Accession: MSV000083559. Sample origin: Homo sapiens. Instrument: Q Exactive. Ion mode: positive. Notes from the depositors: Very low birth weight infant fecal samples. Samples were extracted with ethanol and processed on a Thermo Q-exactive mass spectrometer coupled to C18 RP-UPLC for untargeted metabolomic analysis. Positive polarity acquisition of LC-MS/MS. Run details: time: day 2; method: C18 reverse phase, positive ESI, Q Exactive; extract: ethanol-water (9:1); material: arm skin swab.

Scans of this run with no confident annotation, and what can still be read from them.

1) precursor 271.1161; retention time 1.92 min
{95.0491, 38} [C6H7O+ (C7H12O5 lost)]
{99.0442, 58} [C5H7O2+ (C8H12O4 lost)]
{109.0648, 36} [C7H9O+ (C6H10O5 lost)]
{123.0803, 34} [C8H11O+ (C5H8O5 lost)]
{149.0961, 37} [C10H13O+ (C3H6O5 lost)]
{165.0699, 59}
{183.0804, 54}
{191.1069, 32} [C12H15O2+ (CH4O4 lost)]
{207.1020, 35} [C12H15O3+ (CH2O2 + H2O lost)]
{211.0763, 62}
{219.1020, 75}
{237.1123, 100}
{255.1229, 68}
{271.1161, 74} [precursor]
Annotation: Ion formula probably C13H19O6+. A better scan would help confirm this.

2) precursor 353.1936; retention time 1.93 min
{99.0441, 1} [C5H7O2+]
{109.0649, 1} [C7H9O+]
{123.0441, 1} [C7H7O2+]
{123.0803, 1} [C8H11O+]
{135.0803, 1} [C9H11O+]
{163.0752, 1} [C10H11O2+ (C7H19NaO4 lost)]
{167.0707, 1} [C9H11O3+ (C8H19NaO3 lost)]
{181.0492, 1} [C9H9O4+ (C8H21NaO2 lost)]
{209.1175, 2} [C12H17O3+ (C5H13NaO3 lost)]
{301.1662, 1} [C15H25O6+ (C2H5Na lost)]
{335.1461, 1}
{335.1841, 2} [C17H28NaO5+ (H2O lost)]
{353.1941, 100} [precursor]
Annotation: Likely formula C17H30O6 ([M+Na]+, ion C17H30NaO6+).

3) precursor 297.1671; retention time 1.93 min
{79.0545, 5} [C6H7+]
{85.0650, 3} [C5H9O+]
{95.0490, 3} [C6H7O+]
{99.0442, 4} [C5H7O2+ (C9H19NaO3 lost)]
{109.0651, 3} [C7H9O+ (C7H17NaO4 lost)]
{125.0699, 3}
{135.0804, 3} [C9H11O+ (C5H15NaO4 lost)]
{166.0602, 3}
{177.0910, 2} [C11H13O2+ (C3H13NaO3 lost)]
{181.0493, 3}
{279.0901, 3}
{279.1215, 3}
{279.1587, 2}
{297.1669, 100} [precursor]
Annotation: Ion formula probably C14H26NaO5+.

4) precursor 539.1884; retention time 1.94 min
{87.0441, 11} [C4H7O2+]
{137.0598, 11} [C8H9O2+]
{151.0389, 7} [C8H7O3+]
{163.0755, 11} [C10H11O2+]
{167.0703, 13} [C9H11O3+]
{175.0365, 57} [C8H8NaO3+]
{181.0496, 11} [C9H9O4+]
{181.0859, 9} [C10H13O3+]
{193.0860, 7} [C11H13O3+]
{249.1125, 26} [C14H17O4+]
{281.1353, 24} [C13H22NaO5+]
{283.1515, 10} [C13H24NaO5+]
{347.1491, 11} [C19H23O6+ (C8H9NaO4 lost)]
{539.1879, 100} [precursor]
Annotation: Likely formula C27H32O10 ([M+Na]+, ion C27H32NaO10+). This ion alone may not settle the call.

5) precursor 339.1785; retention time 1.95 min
{95.0855, 2} [C7H11+]
{99.0443, 2} [C5H7O2+]
{107.0855, 2} [C8H11+]
{109.0648, 2} [C7H9O+]
{121.1012, 3} [C9H13+]
{123.0426, 2}
{123.0806, 2} [C8H11O+]
{149.0965, 2} [C10H13O+ (C8H14O5 lost)]
{167.1068, 5} [C10H15O2+ (C8H12O4 lost)]
{185.1171, 3} [C10H17O3+ (C8H10O3 lost)]
{195.1012, 2} [C11H15O3+ (C7H12O3 lost)]
{305.1592, 7}
{321.1312, 4}
{339.1784, 100} [precursor]
Annotation: Ion formula probably C18H27O6+. A better scan would help confirm this.

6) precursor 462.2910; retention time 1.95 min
{73.0288, 5} [C3H5O2+]
{87.0442, 100} [C4H7O2+]
{88.0475, 4}
{89.0598, 30} [C4H9O2+]
{95.0491, 6} [C6H7O+]
{113.0597, 17} [C6H9O2+]
{131.0703, 18} [C6H11O3+]
{133.0859, 16} [C6H13O3+]
{137.0598, 9} [C8H9O2+]
{175.0965, 4}
{177.1126, 4}
{216.1230, 8} [C10H18NO4+]
{217.1260, 7}
{219.1228, 5} [C10H19O5+]
Annotation: Likely formula C19H40O11 ([M+NH4]+, ion C19H44NO11+). Class: Organooxygen compounds.
Candidates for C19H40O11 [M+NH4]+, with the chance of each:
- COC(O)COCCOCCOCCOCCOCCOCCOCCOCCO, p=0.18
- OCCOCCOCCOCCOCCOCCOCCOCCOCCOCO, p=0.05
- something else, p=0.77

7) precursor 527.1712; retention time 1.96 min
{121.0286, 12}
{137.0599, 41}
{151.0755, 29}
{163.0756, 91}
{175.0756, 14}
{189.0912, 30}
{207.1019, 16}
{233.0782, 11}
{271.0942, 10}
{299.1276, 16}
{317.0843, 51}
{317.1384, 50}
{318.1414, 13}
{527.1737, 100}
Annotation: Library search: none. Tentative formulas, best first: C19H31N2O15+ 0.27.

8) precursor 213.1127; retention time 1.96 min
{55.0548, 11} [C4H7+ (C7H10O4 lost)]
{83.0857, 48} [C6H11+ (C5H6O4 lost)]
{93.0700, 17} [C7H9+ (C4H8O4 lost)]
{95.0856, 17} [C7H11+ (C4H6O4 lost)]
{99.0441, 10} [C5H7O2+ (C6H10O2 lost)]
{107.0856, 10} [C8H11+ (C3H6O4 lost)]
{111.0805, 28} [C7H11O+ (C4H6O3 lost)]
{135.1168, 11} [C10H15+ (CH2O4 lost)]
{137.0961, 11} [C9H13O+ (C2H4O3 lost)]
{153.0911, 20} [C9H13O2+ (C2H4O2 lost)]
{157.0861, 19} [C8H13O3+ (C3H4O lost)]
{175.0966, 26} [C8H15O4+ (C3H2 lost)]
{195.0895, 19}
{213.1129, 100} [precursor]
Annotation: Ion formula probably C11H17O4+.

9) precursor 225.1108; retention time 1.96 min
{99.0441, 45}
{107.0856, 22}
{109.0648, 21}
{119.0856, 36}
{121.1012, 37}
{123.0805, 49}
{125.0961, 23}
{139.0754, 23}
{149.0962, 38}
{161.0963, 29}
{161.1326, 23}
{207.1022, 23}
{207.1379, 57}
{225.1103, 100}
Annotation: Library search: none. No confident formula. By mass alone: 121.1012 C9H13+, 119.0856 C9H11+, 107.0856 C8H11+.

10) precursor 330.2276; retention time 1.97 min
{62.0605, 5} [C2H8NO+]
{81.0701, 7} [C6H9+]
{98.9754, 7}
{102.0914, 100} [C5H12NO+]
{123.0443, 5} [C7H7O2+]
{123.1168, 22} [C9H15+]
{137.0598, 14} [C8H9O2+ (C9H23NO3 lost)]
{151.0389, 8} [C8H7O3+ (C9H25NO2 lost)]
{163.0755, 38} [C10H11O2+ (C7H21NO3 lost)]
{179.0342, 5}
{189.0910, 10}
{209.1169, 6}
{249.1126, 6}
{330.2272, 39} [precursor]
Annotation: Ion formula probably C17H32NO5+. A better scan would help confirm this.

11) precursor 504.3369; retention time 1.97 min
{87.0441, 10} [C4H7O2+]
{89.0598, 100} [C4H9O2+]
{103.0391, 12} [C4H7O3+]
{131.0491, 44} [C9H7O+]
{133.0860, 73} [C6H13O3+]
{137.0597, 7} [C8H9O2+]
{151.0393, 9} [C8H7O3+]
{163.0755, 23} [C10H11O2+]
{177.1122, 22} [C8H17O4+]
{181.0497, 23} [C9H9O4+]
{211.0963, 8} [C11H15O4+]
{317.0837, 15}
{318.1418, 10}
{459.2804, 13} [C20H43O11+ (C2H7N lost)]
Annotation: Likely formula C22H46O11 ([M+NH4]+, ion C22H50NO11+). Class: Organooxygen compounds.
Candidates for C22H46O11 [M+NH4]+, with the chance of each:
- CCOCCOCCOCCOCCOCCOCCOCCOCCOCCOCCO, p=0.09
- OCCOCCOCCOCCOCCCCOCCOCCOCCOCCOCCO, p=0.06
- something else, p=0.85

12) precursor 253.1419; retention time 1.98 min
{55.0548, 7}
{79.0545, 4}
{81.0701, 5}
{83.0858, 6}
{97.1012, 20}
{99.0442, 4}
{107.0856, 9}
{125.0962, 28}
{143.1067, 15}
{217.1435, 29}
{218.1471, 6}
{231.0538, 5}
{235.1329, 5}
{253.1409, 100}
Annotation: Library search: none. No confident formula. By mass alone: 107.0856 C8H11+, 97.1012 C7H13+, 83.0858 C6H11+, 81.0701 C6H9+, 79.0545 C6H7+, 55.0548 C4H7+.

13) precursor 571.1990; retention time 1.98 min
{159.0808, 2}
{167.0703, 3}
{181.0496, 34} [C9H9O4+]
{182.0531, 2}
{189.0911, 12} [C12H13O2+]
{201.0911, 4}
{219.1019, 100} [C13H15O3+]
{220.1052, 18}
{249.1121, 2}
Annotation: Ion formula probably C26H35O14+.

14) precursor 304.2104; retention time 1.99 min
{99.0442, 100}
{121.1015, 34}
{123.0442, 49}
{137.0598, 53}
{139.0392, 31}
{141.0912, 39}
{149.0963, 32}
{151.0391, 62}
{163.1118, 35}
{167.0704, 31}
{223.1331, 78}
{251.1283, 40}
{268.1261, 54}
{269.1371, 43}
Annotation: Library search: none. No confident formula. By mass alone: 121.1015 C9H13+.

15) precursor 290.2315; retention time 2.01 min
{99.0441, 28} [C5H7O2+ (C10H25NO2 lost)]
{123.0805, 28} [C8H11O+ (C7H21NO3 lost)]
{125.0961, 16} [C8H13O+ (C7H19NO3 lost)]
{127.0754, 16} [C7H11O2+ (C8H21NO2 lost)]
{127.1118, 24} [C8H15O+ (C7H17NO3 lost)]
{133.1012, 16} [C10H13+ (C5H19NO4 lost)]
{151.1119, 21} [C10H15O+ (C5H17NO3 lost)]
{191.1430, 18} [C13H19O+ (C2H13NO3 lost)]
{195.1018, 31}
{209.1538, 100} [C13H21O2+ (C2H11NO2 lost)]
{227.1644, 28} [C13H23O3+ (C2H9NO lost)]
{237.1124, 44}
{255.1227, 37}
{273.1325, 16}
Annotation: Ion formula probably C15H32NO4+.

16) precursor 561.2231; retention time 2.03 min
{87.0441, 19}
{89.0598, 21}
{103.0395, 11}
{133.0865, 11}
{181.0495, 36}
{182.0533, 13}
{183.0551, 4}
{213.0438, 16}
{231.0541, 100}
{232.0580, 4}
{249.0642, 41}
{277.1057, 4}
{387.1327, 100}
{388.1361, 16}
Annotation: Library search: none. No confident formula. By mass alone: 133.0865 C6H13O3+, 103.0395 C4H7O3+, 89.0598 C4H9O2+, 87.0441 C4H7O2+. Possible markers: 89.0598 (polyethylene glycol unit).

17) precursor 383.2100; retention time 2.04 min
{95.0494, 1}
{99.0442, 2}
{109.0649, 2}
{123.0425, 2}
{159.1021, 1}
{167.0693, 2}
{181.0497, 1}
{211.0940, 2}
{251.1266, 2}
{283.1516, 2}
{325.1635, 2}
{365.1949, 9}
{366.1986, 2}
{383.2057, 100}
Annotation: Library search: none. No confident formula. By mass alone: 159.1021 C8H15O3+, 95.0494 C6H7O+.

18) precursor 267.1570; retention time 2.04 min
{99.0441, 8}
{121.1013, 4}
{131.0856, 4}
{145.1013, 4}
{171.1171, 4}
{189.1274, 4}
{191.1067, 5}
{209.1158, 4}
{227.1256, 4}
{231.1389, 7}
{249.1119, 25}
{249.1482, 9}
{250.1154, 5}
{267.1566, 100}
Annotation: Ion formula probably C13H24NaO4+. A better scan would help confirm this.

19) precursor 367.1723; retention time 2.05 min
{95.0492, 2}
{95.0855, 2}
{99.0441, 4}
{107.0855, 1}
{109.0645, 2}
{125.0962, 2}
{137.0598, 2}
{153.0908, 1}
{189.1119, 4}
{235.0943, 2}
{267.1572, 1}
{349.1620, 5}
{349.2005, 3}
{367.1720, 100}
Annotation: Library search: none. Tentative formulas, best first: C17H28NaO7+ 0.62. Top candidate: [M+Na]+ of C17H28O7. Under C17H28NaO7+: main product ions: 349.1620 C17H26NaO6+, 267.1572 C13H24NaO4+, 235.0943 C11H16NaO4+, 189.1119 C9H17O4+, 153.0908 C9H13O2+, 137.0598 C8H9O2+, 125.0962 C8H13O+, 109.0645 C7H9O+, 107.0855 C8H11+, 99.0441 C5H7O2+, 95.0855 C7H11+, 95.0492 C6H7O+. Neutral losses: H2O to 349.1620.

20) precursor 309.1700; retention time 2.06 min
{67.0546, 10} [C5H7+]
{99.0442, 11} [C5H7O2+]
{109.0650, 9} [C7H9O+]
{109.1013, 39} [C8H13+]
{123.0803, 8} [C8H11O+ (C7H15NaO4 lost)]
{155.1068, 50} [C9H15O2+ (C6H11NaO3 lost)]
{167.0701, 10} [C9H11O3+ (C6H15NaO2 lost)]
{173.1174, 100} [C9H17O3+ (C6H9NaO2 lost)]
{229.1437, 15} [C12H21O4+ (C3H5NaO lost)]
{267.1562, 11} [C13H24NaO4+ (C2H2O lost)]
{275.1488, 73}
{277.0676, 12}
{291.1575, 10} [C15H24NaO4+ (H2O lost)]
{309.1669, 93} [precursor]
Annotation: Ion formula probably C15H26NaO5+.

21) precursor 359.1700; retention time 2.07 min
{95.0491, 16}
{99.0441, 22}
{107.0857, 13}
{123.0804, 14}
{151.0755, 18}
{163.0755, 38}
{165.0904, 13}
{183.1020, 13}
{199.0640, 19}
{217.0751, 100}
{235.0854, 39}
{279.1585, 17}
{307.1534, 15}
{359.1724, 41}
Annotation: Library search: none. No confident formula. By mass alone: 107.0857 C8H11+.

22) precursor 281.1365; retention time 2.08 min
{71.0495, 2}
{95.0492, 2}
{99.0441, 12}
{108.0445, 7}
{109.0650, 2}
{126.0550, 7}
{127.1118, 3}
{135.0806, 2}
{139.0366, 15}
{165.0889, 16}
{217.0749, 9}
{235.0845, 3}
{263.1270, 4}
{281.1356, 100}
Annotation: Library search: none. No confident formula. Neutral losses: H2O to 263.1270. By mass alone: 71.0495 C4H7O+.

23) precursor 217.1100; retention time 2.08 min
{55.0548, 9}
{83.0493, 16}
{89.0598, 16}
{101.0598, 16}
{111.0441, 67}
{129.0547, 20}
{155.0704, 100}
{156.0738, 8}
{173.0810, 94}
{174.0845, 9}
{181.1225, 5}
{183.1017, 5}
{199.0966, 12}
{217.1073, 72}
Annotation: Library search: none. No confident formula. By mass alone: 55.0548 C4H7+.

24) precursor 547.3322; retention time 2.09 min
{73.0288, 4} [C3H5O2+]
{87.0443, 14} [C4H7O2+]
{89.0599, 100} [C4H9O2+ (piece *CCOCCO)]
{90.0632, 3}
{99.0442, 24} [C5H7O2+]
{103.0392, 6} [C4H7O3+]
{133.0860, 58} [C6H13O3+ (piece *CCOCCOCCO)]
{177.1123, 13} [C8H17O4+ (piece *CCOCCOCCOCCO)]
{181.0498, 17} [C9H9O4+]
{191.0709, 2}
{205.0473, 43}
{367.0997, 6}
{385.1281, 8}
{447.3481, 5}
Annotation: Likely dodecaethylene glycol, OCCOCCOCCOCCOCCOCCOCCOCCOCCOCCOCCOCCO (C24H50O13, [M+H]+). Class: Organooxygen compounds.
Candidates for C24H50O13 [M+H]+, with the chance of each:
- dodecaethylene glycol, OCCOCCOCCOCCOCCOCCOCCOCCOCCOCCOCCOCCO, p=0.78
- something else, p=0.22

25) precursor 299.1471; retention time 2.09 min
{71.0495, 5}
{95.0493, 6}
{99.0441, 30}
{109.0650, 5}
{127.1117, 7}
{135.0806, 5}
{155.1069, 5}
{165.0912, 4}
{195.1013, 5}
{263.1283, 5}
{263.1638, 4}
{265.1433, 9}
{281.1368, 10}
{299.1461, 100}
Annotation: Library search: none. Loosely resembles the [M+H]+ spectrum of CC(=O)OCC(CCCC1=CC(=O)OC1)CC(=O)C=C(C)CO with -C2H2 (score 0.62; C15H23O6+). Tentative formulas, best first: C13H24NaO6+ 0.18. Neutral losses: H2O to 281.1368. By mass alone: 71.0495 C4H7O+.

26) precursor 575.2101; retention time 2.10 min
{83.0494, 2} [C5H7O+]
{89.0597, 5} [C4H9O2+]
{101.0600, 6} [C5H9O2+]
{133.0860, 4} [C6H13O3+]
{137.0598, 3} [C8H9O2+]
{167.0702, 5} [C9H11O3+]
{181.0495, 8} [C9H9O4+]
{207.0642, 2}
{249.1122, 2} [C14H17O4+]
{291.1201, 11} [C14H20NaO5+]
{307.1505, 19} [C15H24NaO5+]
{308.1541, 2}
{443.1671, 2} [C22H28NaO8+ (C5H8O4 lost)]
{575.2107, 100} [precursor]
Annotation: Likely Lyoniside, COc1cc(C2c3c(cc(OC)c(O)c3OC)CC(CO)C2COC2OCC(O)C(O)C2O)cc(OC)c1O or a close isomer (C27H36O12, [M+Na]+).
Candidates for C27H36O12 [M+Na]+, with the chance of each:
- Lyoniside, COc1cc(C2c3c(cc(OC)c(O)c3OC)CC(CO)C2COC2OCC(O)C(O)C2O)cc(OC)c1O, p=0.35
- something else, p=0.65

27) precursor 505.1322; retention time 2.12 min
{73.0287, 6} [C3H5O2+]
{85.0283, 1} [C4H5O2+]
{89.0598, 5} [C4H9O2+]
{133.0864, 3} [C6H13O3+]
{137.0598, 1} [C8H9O2+]
{162.0289, 9} [C7H7NaO3+•]
{177.1121, 1} [C8H17O4+]
{181.0497, 12} [C9H9O4+]
{220.0348, 3} [C9H9NaO5+•]
{234.0859, 4} [C11H15NaO4+•]
{263.0894, 2} [C12H16NaO5+]
{277.1057, 2}
{365.0844, 4} [C15H18NaO9+ (C7H8O3 lost)]
{505.1320, 100} [precursor]
Annotation: Tentatively 4-Hydroxy-2-methoxyphenol 1-O-(6-O-syringoyl)glucoside, COc1cc(O)ccc1OC1OC(COC(=O)c2cc(OC)c(O)c(OC)c2)C(O)C(O)C1O or a related isomer (C22H26O12, [M+Na]+). Class: Tannins.
Candidates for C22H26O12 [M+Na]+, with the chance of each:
- 4-Hydroxy-2-methoxyphenol 1-O-(6-O-syringoyl)glucoside, COc1cc(O)ccc1OC1OC(COC(=O)c2cc(OC)c(O)c(OC)c2)C(O)C(O)C1O, p=0.18
- COc1cc(OC2OC(COC(=O)c3cc(OC)c(O)c(OC)c3)C(O)C(O)C2O)ccc1O, p=0.12
- something else, p=0.70

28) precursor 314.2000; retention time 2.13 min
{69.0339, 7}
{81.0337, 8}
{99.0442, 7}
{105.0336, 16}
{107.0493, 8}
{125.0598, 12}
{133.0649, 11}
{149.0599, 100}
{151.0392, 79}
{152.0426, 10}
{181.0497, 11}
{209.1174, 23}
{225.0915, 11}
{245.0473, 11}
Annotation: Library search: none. No confident formula. By mass alone: 81.0337 C5H5O+, 69.0339 C4H5O+.

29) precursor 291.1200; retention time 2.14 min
{99.0442, 14} [C5H7O2+ (C9H13NaO3 lost)]
{109.1013, 55} [C8H13+ (C6H7NaO5 lost)]
{123.0805, 14} [C8H11O+ (C6H9NaO4 lost)]
{127.0754, 11} [C7H11O2+ (C7H9NaO3 lost)]
{127.1118, 60} [C8H15O+ (C6H5NaO4 lost)]
{151.1119, 23} [C10H15O+ (C4H5NaO4 lost)]
{153.0911, 17} [C9H13O2+ (C5H7NaO3 lost)]
{191.1432, 16}
{195.1017, 17} [C11H15O3+ (C3H5NaO2 lost)]
{209.1538, 60}
{210.1573, 11}
{227.1644, 100}
{228.1678, 23}
{291.1201, 85} [precursor]
Annotation: Likely formula C14H20O5 ([M+Na]+, ion C14H20NaO5+).
